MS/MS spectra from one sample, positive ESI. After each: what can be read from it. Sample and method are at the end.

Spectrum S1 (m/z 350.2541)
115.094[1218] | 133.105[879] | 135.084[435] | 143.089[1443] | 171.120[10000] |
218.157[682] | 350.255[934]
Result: Formula candidates: C18H40NOS2+ 0.11. It comes off at 8.0 min.

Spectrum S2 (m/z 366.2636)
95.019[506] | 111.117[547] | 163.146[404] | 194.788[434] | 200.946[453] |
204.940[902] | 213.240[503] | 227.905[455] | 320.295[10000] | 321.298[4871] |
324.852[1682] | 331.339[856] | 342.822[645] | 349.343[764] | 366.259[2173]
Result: Ion formula probably C21H36NO4+. This scan alone may not settle the call. It comes off at 8.0 min.

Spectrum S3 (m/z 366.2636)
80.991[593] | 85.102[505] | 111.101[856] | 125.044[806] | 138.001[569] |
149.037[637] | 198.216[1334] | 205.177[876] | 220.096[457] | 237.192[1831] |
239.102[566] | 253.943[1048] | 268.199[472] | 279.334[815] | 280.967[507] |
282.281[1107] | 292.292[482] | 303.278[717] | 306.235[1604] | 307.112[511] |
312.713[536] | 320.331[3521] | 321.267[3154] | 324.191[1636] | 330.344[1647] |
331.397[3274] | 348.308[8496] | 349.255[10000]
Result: Ion formula probably C21H36NO4+. This scan alone may not settle the call. Some main peaks are unassigned, so the spectrum may be mixed. It comes off at 8.1 min.

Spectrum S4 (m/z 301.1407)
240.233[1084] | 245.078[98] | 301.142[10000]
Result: The ion is C16H22NaO4+. Another ion of the same compound would help confirm this. It comes off at 8.1 min.

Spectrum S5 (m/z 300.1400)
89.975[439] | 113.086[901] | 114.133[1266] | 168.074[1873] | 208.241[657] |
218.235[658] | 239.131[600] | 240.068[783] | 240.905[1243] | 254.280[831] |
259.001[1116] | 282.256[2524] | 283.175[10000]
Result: Ion formula probably C10H18N7O4+. Some main peaks are unassigned, so the spectrum may be mixed. It comes off at 8.1 min.

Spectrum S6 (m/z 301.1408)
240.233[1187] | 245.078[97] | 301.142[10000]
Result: The ion is C16H22NaO4+. Another ion of the same compound would help confirm this. It comes off at 8.2 min.

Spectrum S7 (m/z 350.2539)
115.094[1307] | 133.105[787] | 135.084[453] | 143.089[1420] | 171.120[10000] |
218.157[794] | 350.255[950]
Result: Formula candidates: C18H40NOS2+ 0.11. It comes off at 8.3 min.

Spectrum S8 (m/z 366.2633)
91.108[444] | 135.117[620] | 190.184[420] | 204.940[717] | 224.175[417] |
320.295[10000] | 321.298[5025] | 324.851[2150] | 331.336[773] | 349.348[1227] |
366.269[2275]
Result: Ion formula probably C21H36NO4+. This scan alone may not settle the call. It comes off at 8.3 min.

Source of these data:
Instrument: LTQ Velos ETD
Study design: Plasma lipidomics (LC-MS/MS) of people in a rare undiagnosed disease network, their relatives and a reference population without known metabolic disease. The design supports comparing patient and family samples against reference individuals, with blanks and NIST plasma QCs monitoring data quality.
Method: LC-MS/MS lipidomics positive mode
Run type: blank
Study: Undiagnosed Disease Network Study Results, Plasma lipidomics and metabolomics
